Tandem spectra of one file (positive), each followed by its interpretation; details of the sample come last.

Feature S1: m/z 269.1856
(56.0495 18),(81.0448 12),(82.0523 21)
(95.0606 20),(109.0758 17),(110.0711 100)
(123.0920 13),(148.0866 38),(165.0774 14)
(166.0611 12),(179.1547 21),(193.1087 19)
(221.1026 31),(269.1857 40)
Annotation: Fragments with one fitting formula: 123.0920 C7H11N2+, 109.0758 C6H9N2+, 95.0606 C5H7N2+, 81.0448 C4H5N2+, 56.0495 C3H6N+. Formula: undetermined. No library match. The spectrum may be mixed. tR 132 s. CE 50.

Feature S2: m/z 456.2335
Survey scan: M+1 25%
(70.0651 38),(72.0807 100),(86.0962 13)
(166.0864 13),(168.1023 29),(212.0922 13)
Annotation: Fragments with one fitting formula: 166.0864 C9H12NO2+, 86.0962 C5H12N+, 72.0807 C4H10N+, 70.0651 C4H8N+. Formula: undetermined. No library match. tR 135 s. CE 50.

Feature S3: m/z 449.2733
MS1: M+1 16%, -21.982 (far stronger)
(70.0651 22) (C4H8N+),(138.0526 19) (C5H9NNaO2+),(205.0042 8)
(253.1518 21) (C11H22N2NaO3+),(350.2054 75) (C16H29N3NaO4+ (loss of C5H9NO)),(449.2727 100) (C21H38N4NaO5+ (precursor))
Annotation: Best ion formula, uncertain: C21H38N4NaO5+. tR 144 s. CE 50.

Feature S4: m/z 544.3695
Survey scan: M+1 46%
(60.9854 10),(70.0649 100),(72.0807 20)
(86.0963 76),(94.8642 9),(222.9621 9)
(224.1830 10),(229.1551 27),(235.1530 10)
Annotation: Fragments with one fitting formula: 86.0963 C5H12N+, 72.0807 C4H10N+, 70.0649 C4H8N+. Formula: undetermined. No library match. tR 146 s. CE 50.

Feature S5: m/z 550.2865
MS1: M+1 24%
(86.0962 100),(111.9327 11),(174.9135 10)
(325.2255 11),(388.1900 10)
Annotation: Fragments with one fitting formula: 86.0962 C5H12N+. Formula: undetermined. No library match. tR 147 s. CE 50.

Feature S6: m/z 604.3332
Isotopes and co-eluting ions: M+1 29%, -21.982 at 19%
(67.0698 17),(70.0653 100) (C4H8N+),(72.0804 32) (C4H10N+)
(86.0965 46) (C5H12N+),(590.6091 19)
Annotation: Best ion formula, uncertain: C30H46N5O8+. tR 147 s. CE 50.

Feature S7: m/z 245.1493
(69.0698 12) (C5H9+),(86.0963 100) (C5H12N+),(228.4174 4)
Annotation: Ion C11H21N2O4+, likely [M+H]+ of C11H20N2O4; structure open. The spectrum may be mixed. tR 164 s. CE 50.

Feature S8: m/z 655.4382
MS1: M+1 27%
(70.0651 100) (C4H8N+),(86.0967 41) (C5H12N+),(95.9016 20)
(98.9001 19),(116.0703 39) (C5H10NO2+),(136.0762 53) (C8H10NO+)
(519.3177 19) (C29H45NO7+•),(525.9689 22),(624.5921 20)
Annotation: Best ion formula, uncertain: C32H59N6O8+. This ion alone may not settle the call. tR 203 s. CE 50.

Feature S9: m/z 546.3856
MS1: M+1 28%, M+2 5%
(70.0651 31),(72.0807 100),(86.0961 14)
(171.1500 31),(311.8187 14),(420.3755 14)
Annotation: Fragments with one fitting formula: 86.0961 C5H12N+, 72.0807 C4H10N+, 70.0651 C4H8N+. Formula: undetermined. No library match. tR 211 s. CE 50.

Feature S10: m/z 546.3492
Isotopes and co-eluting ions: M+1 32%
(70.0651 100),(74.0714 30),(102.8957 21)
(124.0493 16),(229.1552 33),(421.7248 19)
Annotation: Fragments with one fitting formula: 74.0714 C2H8N3+, 70.0651 C4H8N+. Formula: undetermined. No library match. tR 256 s. CE 50.

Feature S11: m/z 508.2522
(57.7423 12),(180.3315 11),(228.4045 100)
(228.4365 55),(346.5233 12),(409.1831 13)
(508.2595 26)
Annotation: Ion formula C22H39KN5O6+; adduct and structure open. This ion alone may not settle the call. Much of the strong signal is not assigned to this ion. tR 268 s. CE 50.

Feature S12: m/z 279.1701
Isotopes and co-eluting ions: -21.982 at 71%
(70.0651 19) (C4H8N+),(86.0963 55) (C5H12N+),(108.0522 9)
(120.0808 100) (C8H10N+),(242.2706 6),(267.0677 7)
Annotation: Tentatively H-Leu-Phe-OH, CC(C)CC(N)C(=O)NC(Cc1ccccc1)C(=O)O or a related isomer (C15H22N2O3, [M+H]+). tR 274 s. CE 50.
Ranked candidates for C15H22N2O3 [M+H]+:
  H-Leu-Phe-OH, CC(C)CC(N)C(=O)NC(Cc1ccccc1)C(=O)O (0.19)
  Phenylalanylisoleucine, CCC(C)C(NC(=O)C(N)Cc1ccccc1)C(=O)O (0.11)
  H-Ile-Phe, CCC(C)C(N)C(=O)NC(Cc1ccccc1)C(=O)O (0.08)
  H-Phe-Leu-OH, CC(C)CC(NC(=O)C(N)Cc1ccccc1)C(=O)O (0.03)
  not listed (0.59)

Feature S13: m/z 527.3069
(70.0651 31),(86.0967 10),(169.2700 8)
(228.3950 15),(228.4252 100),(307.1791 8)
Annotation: Best ion formula, uncertain: C25H43N4O8+. A better scan would help confirm this. Much of the strong signal is not assigned to this ion. tR 275 s. CE 50.

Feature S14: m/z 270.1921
(70.0653 20) (C4H8N+),(85.0302 15),(86.0963 30) (C5H12N+)
(98.0604 57) (C5H8NO+),(183.1492 52) (C10H19N2O+ (loss of C2H5N3O)),(193.8498 16)
(211.1441 100) (C11H19N2O2+ (loss of CH5N3)),(230.8492 18),(270.1923 36) (C12H24N5O2+ (precursor))
Annotation: Tentatively cyclo(L-Leu-Arg), CC(C)CC1NC(=O)C(CCCNC(=N)N)NC1=O or a related isomer (C12H23N5O2, [M+H]+). tR 280 s. CE 50.
Ranked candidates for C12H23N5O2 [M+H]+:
  cyclo(L-Leu-Arg), CC(C)CC1NC(=O)C(CCCNC(=N)N)NC1=O (0.44)
  CCC(C)C1NC(=O)C(CCCNC(=N)N)NC1=O (in silico) (0.07)
  not listed (0.49)

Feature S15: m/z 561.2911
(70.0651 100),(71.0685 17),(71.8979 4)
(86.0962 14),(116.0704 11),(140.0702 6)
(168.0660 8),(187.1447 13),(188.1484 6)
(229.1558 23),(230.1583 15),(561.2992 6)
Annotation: Fragments with one fitting formula: 140.0702 C7H10NO2+, 116.0704 C5H10NO2+, 86.0962 C5H12N+, 70.0651 C4H8N+. Formula: undetermined. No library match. The spectrum may be mixed. tR 284 s. CE 50.

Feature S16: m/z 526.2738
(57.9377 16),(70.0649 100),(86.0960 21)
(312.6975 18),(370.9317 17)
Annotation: Best ion formula, uncertain: C28H37N4O6+. The selected precursor is its M+1 isotope peak. tR 285 s. CE 50.

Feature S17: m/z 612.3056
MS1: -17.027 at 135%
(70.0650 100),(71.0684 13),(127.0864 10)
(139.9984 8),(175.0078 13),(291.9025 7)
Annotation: Fragments with one fitting formula: 127.0864 C6H11N2O+, 70.0650 C4H8N+. Formula: undetermined. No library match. tR 287 s. CE 50.

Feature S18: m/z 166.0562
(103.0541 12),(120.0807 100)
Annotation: Fragments with one fitting formula: 120.0807 C8H10N+, 103.0541 C8H7+. Formula: undetermined. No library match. The spectrum may be mixed. tR 288 s. CE 50.

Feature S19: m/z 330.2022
(70.0649 10) (C4H8N+),(84.0809 5) (C5H10N+),(86.0965 5) (C5H12N+)
(91.0543 4) (C7H7+),(92.0576 3),(93.0696 3)
(103.0541 8) (C8H7+),(104.0579 6),(119.0495 3)
(120.0807 100) (C8H10N+),(121.0842 80),(136.0754 13) (C8H10NO+)
(137.0791 11),(166.0587 3)
Annotation: Best ion formula, uncertain: C15H28N3O5+. This ion alone may not settle the call. The spectrum may be mixed. tR 310 s. CE 50.

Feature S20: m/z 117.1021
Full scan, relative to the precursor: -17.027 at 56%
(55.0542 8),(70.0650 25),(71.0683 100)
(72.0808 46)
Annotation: Ion formula C5H13N2O+; adduct and structure open. Much of the strong signal is not assigned to this ion. tR 312 s. CE 50.

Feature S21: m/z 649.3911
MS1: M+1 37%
(70.0646 26) (C4H8N+),(84.0807 49) (C5H10N+),(86.0964 84) (C5H12N+)
(91.0544 52) (C7H7+),(112.0761 28) (C6H10NO+),(120.0808 43) (C8H10N+)
(175.0868 44) (C10H11N2O+),(259.1443 70) (C15H19N2O2+),(276.1708 100) (C15H22N3O2+)
Annotation: Best ion formula, uncertain: C32H53N6O8+. tR 315 s. CE 50.

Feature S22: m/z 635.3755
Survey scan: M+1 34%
(70.0653 20) (C4H8N+),(84.0807 38) (C5H10N+),(86.0965 90) (C5H12N+)
(91.0542 76) (C7H7+),(112.0760 21) (C6H10NO+),(120.0811 63) (C8H10N+)
(159.1125 20) (C7H15N2O2+),(173.1291 19) (C8H17N2O2+),(175.0873 22) (C10H11N2O+)
(199.1814 27),(231.1491 25) (C14H19N2O+),(259.1431 97) (C15H19N2O2+)
(276.1715 100) (C17H24O3+•),(417.3461 20)
Annotation: Best ion formula, uncertain: C31H51N6O8+. tR 316 s. CE 50.

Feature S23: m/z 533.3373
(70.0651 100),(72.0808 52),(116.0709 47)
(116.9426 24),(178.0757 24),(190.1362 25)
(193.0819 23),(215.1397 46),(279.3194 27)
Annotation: Fragments with one fitting formula: 116.0709 C5H10NO2+, 72.0808 C4H10N+, 70.0651 C4H8N+. Formula: undetermined. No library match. tR 322 s. CE 50.

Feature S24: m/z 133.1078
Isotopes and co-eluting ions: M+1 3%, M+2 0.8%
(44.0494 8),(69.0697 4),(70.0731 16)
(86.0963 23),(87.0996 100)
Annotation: Fragments with one fitting formula: 86.0963 C5H12N+, 44.0494 C2H6N+. Formula: undetermined. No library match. tR 328 s. CE 50.

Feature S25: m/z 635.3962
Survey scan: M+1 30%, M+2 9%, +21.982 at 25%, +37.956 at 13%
(70.0650 22) (C4H8N+),(71.0686 3),(72.0807 65) (C4H10N+)
(86.0963 27) (C5H12N+),(87.0552 13) (C3H7N2O+),(114.0912 15) (C6H12NO+)
(132.1019 8) (C6H14NO2+),(136.0756 3),(159.1127 100) (C7H15N2O2+)
(173.1284 19) (C8H17N2O2+),(183.1487 6) (C10H19N2O+),(184.1529 3)
(187.1076 28) (C8H15N2O3+),(201.1238 6) (C9H17N2O3+)
Annotation: Ion C28H55N6O10+, likely [2M+H]+ of C14H27N3O5; structure open. This ion alone may not settle the call. tR 330 s. CE 50.

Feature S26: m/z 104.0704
(45.0336 6) (C2H5O+ (loss of C2H5NO)),(56.0494 71) (C3H6N+ (loss of CH4O2)),(58.0652 11) (C3H8N+ (loss of CH2O2))
(60.0808 11) (C3H10N+ (loss of CO2)),(61.0106 100),(65.0238 5)
(69.0334 7) (C4H5O+ (loss of H2O + NH3)),(87.0435 11) (C4H7O2+ (loss of NH3)),(104.0711 7) (C4H10NO2+ (precursor))
Annotation: Ion C4H10NO2+, likely [M+H]+ of C4H9NO2; structure open. The spectrum may be mixed. tR 348 s. CE 50.
Ranked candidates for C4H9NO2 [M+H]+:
  (3-aminooxetan-3-yl)methanol, NC1(CO)COC1 (0.11)
  not listed (0.89)

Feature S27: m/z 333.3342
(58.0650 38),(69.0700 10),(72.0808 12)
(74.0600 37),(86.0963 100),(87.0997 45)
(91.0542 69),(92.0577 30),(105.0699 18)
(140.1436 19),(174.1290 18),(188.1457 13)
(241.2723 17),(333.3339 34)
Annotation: Likely Benzyl-dimethyl-tetradecylammonium, CCCCCCCCCCCCCC[N+](C)(C)Cc1ccccc1 or a close isomer (C23H42N, [M]+). The selected precursor is its M+1 isotope peak. The spectrum may be mixed. tR 350 s. CE 50.

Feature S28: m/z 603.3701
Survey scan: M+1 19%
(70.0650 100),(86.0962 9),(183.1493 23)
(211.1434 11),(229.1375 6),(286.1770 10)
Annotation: Fragments with one fitting formula: 86.0962 C5H12N+, 70.0650 C4H8N+. Formula: undetermined. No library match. tR 354 s. CE 50.

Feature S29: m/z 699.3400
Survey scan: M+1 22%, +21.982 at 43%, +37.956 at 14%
(74.0601 20) (C3H8NO+),(84.9114 6),(101.0711 16) (C4H9N2O+)
(105.0690 7) (C8H9+),(128.1074 9) (C7H14NO+),(129.1013 7) (C6H13N2O+)
(150.0580 15) (C5H12NO2S+),(173.1282 100) (C8H17N2O2+),(201.1234 26) (C9H17N2O3+)
(673.8915 6)
Annotation: Best ion formula, uncertain: C28H55N6O10S2+. tR 359 s. CE 50.
Ranked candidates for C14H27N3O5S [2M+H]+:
  Thr-Val-Met, CSCCC(NC(=O)C(NC(=O)C(N)C(C)O)C(C)C)C(=O)O (0.30)
  not listed (0.70)

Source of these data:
Instrument: Thermo Orbitrap Exploris 240
Run type: pooled QC
This injection: material: Bacterial cells
Study: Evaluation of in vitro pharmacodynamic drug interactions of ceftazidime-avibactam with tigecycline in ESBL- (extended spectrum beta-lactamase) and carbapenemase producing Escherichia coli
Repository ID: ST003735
